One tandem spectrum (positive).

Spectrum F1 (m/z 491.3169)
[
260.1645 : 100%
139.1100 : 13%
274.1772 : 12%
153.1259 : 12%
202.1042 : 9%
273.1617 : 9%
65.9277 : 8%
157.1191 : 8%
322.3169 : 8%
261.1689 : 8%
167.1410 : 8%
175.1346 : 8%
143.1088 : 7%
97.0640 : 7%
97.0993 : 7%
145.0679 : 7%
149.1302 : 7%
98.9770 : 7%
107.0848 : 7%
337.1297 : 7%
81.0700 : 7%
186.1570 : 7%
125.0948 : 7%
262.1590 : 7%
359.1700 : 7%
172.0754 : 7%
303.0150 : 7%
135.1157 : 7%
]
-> Fragments with one fitting formula: 81.0700 C6H9+. No formula scored well. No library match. Retention 424 s.

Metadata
Species named by the depositors: Homo sapiens
Mass spectrometer: maXis
Study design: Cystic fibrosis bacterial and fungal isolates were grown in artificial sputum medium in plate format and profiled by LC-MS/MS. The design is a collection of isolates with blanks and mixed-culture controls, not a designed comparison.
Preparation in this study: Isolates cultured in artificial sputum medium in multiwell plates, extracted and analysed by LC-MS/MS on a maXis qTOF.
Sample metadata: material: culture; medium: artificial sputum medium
Data set: CF Strains ASM Media
Tags: Cystic Fibrosis, isolates, pathogen
MassIVE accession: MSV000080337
